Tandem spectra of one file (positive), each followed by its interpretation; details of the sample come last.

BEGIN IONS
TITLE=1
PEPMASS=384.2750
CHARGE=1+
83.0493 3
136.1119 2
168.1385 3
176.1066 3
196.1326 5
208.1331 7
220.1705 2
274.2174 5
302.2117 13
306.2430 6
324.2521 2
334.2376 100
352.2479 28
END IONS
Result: Tentative composition C21H38NO5+. (p = 0.59). Elutes at 3.6 min.
Fragment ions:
  196.1326 C11H18NO2+
  208.1331 C12H18NO2+
  274.2174 C18H28NO+
  302.2117 C19H28NO2+ (loss of C2H10O3)
  306.2430 C19H32NO2+ (loss of C2H6O3)
  334.2376 C20H32NO3+ (loss of CH6O2)
  352.2479 C20H34NO4+ (loss of CH4O)

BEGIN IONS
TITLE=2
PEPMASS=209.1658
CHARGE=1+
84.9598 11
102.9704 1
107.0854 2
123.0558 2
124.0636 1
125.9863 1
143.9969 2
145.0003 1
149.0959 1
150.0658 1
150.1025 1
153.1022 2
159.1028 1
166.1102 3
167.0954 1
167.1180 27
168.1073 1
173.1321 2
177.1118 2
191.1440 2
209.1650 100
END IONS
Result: Ion C12H21N2O+, likely [M+H]+ of C12H20N2O; structure open. (p = 0.74). Elutes at 3.6 min.
Fragment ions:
  107.0854 C8H11+
  123.0558 C6H7N2O+ (loss of C6H14)
  149.0959 C10H13O+ (loss of C2H8N2)
  153.1022 C8H13N2O+ (loss of C4H8)
  166.1102 C9H14N2O+•
  167.1180 C9H15N2O+ (loss of C3H6)
  209.1650 C12H21N2O+ precursor

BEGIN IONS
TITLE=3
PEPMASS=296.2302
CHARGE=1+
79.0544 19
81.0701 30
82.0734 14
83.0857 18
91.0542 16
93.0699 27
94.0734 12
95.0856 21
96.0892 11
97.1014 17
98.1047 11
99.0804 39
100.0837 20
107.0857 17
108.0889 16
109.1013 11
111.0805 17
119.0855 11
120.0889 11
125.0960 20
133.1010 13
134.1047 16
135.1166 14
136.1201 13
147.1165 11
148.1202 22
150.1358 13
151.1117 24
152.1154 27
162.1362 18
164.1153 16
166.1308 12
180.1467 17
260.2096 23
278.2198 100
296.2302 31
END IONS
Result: Composition C18H31O3+; not identified further. What was isolated is the M+1 isotope of that ion. Elutes at 3.6 min.

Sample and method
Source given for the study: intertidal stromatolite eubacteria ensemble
Instrument: Q Exactive
Preparation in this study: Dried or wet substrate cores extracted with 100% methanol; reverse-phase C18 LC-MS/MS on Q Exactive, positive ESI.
Sample: core depth: bottom; setting: Middle of pool; extract: methanol (100%); material: stromatolite substrate core; method: C18 reverse phase, positive ESI, Q Exactive; time: day 2
Dataset: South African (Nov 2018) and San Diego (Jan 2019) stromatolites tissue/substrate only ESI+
